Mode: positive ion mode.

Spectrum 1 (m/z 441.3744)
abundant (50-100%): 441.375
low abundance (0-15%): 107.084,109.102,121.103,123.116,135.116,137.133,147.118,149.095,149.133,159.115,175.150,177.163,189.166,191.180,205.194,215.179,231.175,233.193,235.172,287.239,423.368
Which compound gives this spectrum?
Ion formula probably C30H49O2+. A better scan would help confirm this. tR 9.5 min.

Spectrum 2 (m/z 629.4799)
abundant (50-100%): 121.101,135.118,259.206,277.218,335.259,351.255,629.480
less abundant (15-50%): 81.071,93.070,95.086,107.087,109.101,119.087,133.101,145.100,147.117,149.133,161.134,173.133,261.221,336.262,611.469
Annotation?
Likely formula C39H64O6 ([M+H]+, ion C39H65O6+). Estimated probability 0.92. tR 9.5 min.
Fragment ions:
- m/z 629.480 C39H65O6+ (precursor)
- m/z 611.469 C39H63O5+ (loss of H2O)
- m/z 351.255 C21H35O4+
- m/z 335.259 C21H35O3+
- m/z 277.218 C18H29O2+
- m/z 261.221 C18H29O+
- m/z 259.206 C18H27O+
- m/z 173.133 C13H17+
- m/z 161.134 C12H17+
- m/z 149.133 C11H17+
- m/z 147.117 C11H15+
- m/z 135.118 C10H15+
- m/z 121.101 C9H13+
- m/z 109.101 C8H13+
- m/z 95.086 C7H11+
- m/z 93.070 C7H9+
- m/z 81.071 C6H9+

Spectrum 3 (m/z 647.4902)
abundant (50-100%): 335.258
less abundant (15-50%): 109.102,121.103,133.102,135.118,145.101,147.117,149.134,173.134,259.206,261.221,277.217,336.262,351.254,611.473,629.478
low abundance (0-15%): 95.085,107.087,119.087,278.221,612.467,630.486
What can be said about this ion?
Ion formula probably C39H67O7+. tR 9.6 min.
Fragment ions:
- m/z 630.486 C39H66O6+•
- m/z 629.478 C39H65O6+ (loss of H2O)
- m/z 351.254 C21H35O4+
- m/z 335.258 C21H35O3+
- m/z 277.217 C18H29O2+
- m/z 261.221 C18H29O+
- m/z 259.206 C18H27O+
- m/z 173.134 C13H17+
- m/z 147.117 C11H15+
- m/z 145.101 C11H13+
- m/z 133.102 C10H13+
- m/z 121.103 C9H13+
- m/z 119.087 C9H11+
- m/z 109.102 C8H13+
- m/z 107.087 C8H11+
- m/z 95.085 C7H11+

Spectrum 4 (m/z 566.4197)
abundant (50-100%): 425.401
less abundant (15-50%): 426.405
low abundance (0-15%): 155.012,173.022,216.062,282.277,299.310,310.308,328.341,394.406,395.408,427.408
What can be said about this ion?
Ion formula probably C34H57NNaO4+. Another ion of the same compound would help confirm this. Estimated probability 0.78. tR 9.6 min.
Fragment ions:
- m/z 425.401 C27H53O3+ (loss of C7H4NNaO)
- m/z 394.406 C26H52NO+ (loss of C8H5NaO3)

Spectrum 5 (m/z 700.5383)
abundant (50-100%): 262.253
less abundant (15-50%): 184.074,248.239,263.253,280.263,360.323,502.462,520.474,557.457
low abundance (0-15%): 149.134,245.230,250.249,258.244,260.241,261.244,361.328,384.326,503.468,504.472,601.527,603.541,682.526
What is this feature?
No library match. No formula scored well. Neutral losses: C6H12O6 to 520.474. Fragments with one fitting formula: 149.134 C11H17+. tR 9.8 min.

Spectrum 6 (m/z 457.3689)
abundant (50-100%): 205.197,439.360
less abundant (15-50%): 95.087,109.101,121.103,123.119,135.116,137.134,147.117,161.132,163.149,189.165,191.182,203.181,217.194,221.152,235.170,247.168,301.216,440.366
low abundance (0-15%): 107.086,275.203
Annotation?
Likely formula C30H48O3 ([M+H]+, ion C30H49O3+). Estimated probability 0.75. tR 9.8 min.
Fragment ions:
- m/z 439.360 C30H47O2+ (loss of H2O)
- m/z 235.170 C15H23O2+
- m/z 205.197 C15H25+
- m/z 203.181 C15H23+
- m/z 189.165 C14H21+
- m/z 163.149 C12H19+
- m/z 147.117 C11H15+
- m/z 137.134 C10H17+
- m/z 135.116 C10H15+
- m/z 121.103 C9H13+
- m/z 109.101 C8H13+
- m/z 107.086 C8H11+

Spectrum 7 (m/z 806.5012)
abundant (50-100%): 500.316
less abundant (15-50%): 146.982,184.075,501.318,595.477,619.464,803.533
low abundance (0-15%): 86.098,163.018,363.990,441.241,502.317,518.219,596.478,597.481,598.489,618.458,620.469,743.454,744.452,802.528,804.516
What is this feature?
Ion formula probably C44H73NO10P+. A better scan would help confirm this. Estimated probability 0.67. tR 9.9 min.
Fragment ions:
- m/z 743.454 C42H66NO8P+•
- m/z 518.219 C23H37NO10P+
- m/z 500.316 C26H47NO6P+
- m/z 441.241 C23H38O6P+
- m/z 184.075 C12H10NO+

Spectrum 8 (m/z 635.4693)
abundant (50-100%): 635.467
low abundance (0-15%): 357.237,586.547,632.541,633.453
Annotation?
Ion formula probably C39H64NaO5+. A better scan would help confirm this. tR 10.9 min.

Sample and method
Source given for the study: food metagenome
Instrument: maXis
This injection: setting: solid material, frozen; method: C18 reverse phase UHPLC, ESI positive, Bruker maXis impact HD; extract: ethanol-water (19:1); material: Beans_dry_cooked_NS_as_to_type_and_as_to_fat_added_in_cooking; food category: food_source_plant
Dataset: GFOP - Food - Beverage - Data set 1
MassIVE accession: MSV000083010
